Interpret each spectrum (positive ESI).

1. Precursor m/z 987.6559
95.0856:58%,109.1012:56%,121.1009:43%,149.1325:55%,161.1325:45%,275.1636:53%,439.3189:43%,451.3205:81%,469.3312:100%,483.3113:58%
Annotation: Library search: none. No formula scored well. By mass alone: 161.1325 C12H17+, 149.1325 C11H17+, 109.1012 C8H13+, 95.0856 C7H11+. Observed at 4.9 min.

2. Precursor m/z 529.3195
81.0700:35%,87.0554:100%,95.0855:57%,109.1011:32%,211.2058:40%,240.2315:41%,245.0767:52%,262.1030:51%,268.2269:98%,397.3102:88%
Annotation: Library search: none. No formula scored well. By mass alone: 109.1011 C8H13+, 95.0855 C7H11+, 87.0554 C3H7N2O+, 81.0700 C6H9+. Observed at 4.9 min.

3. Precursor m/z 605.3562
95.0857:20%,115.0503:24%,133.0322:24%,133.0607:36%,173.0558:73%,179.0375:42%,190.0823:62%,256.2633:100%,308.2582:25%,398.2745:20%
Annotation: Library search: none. No formula scored well. By mass alone: 95.0857 C7H11+. Observed at 5.1 min.

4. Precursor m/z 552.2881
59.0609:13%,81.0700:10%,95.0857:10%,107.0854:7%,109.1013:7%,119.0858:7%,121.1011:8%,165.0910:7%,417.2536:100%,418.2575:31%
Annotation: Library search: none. No formula scored well. By mass alone: 119.0858 C9H11+, 109.1013 C8H13+, 107.0854 C8H11+, 95.0857 C7H11+, 81.0700 C6H9+, 59.0609 C2H7N2+. Observed at 5.0 min.

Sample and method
Organism or sample type: Mus musculus
Acquired on: Q Exactive
Study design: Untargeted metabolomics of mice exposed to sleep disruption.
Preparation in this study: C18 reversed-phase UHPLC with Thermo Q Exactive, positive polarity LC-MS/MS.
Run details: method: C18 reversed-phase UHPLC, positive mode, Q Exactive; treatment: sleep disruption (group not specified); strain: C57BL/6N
Study: ONR MouseStudy
Tags: Sleep disruption
